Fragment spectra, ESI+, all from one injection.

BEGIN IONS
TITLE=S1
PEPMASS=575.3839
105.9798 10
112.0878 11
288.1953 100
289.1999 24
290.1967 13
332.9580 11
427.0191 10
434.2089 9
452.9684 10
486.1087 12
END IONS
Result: Best ion formula, uncertain: C36H51N2O4+. Another ion of the same compound would help confirm this. tR 376 s.
Peak formulas, by exact mass: 288.1953 C18H26NO2+

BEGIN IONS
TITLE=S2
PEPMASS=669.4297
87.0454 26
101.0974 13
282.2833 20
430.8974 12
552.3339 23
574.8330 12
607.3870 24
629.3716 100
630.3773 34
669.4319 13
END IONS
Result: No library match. No formula scored well. Small ions: 101.0974 C6H13O+, 87.0454 C4H7O2+. tR 688 s.

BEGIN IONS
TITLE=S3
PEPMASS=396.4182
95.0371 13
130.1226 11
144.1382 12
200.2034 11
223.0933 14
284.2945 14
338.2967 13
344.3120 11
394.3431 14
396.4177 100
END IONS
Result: Best ion formula, uncertain: C26H54NO+. A better scan would help confirm this. tR 724 s.

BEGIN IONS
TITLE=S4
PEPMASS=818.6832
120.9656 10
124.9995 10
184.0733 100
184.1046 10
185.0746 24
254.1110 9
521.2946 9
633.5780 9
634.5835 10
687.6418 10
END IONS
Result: Best ion formula, uncertain: C46H94N2O7P+. What was isolated is the M+1 isotope of that ion. tR 494 s.

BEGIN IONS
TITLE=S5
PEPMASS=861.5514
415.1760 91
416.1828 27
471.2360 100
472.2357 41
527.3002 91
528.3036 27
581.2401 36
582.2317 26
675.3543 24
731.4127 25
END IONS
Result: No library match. No formula scored well. tR 605 s.

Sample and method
Source given for the study: Homo sapiens
Acquired on: maXis
Preparation in this study: Isolates cultured in artificial sputum medium in multiwell plates, extracted and analysed by LC-MS/MS on a maXis qTOF.
Material: culture
Medium: artificial sputum medium
Study: CF Strains ASM Media
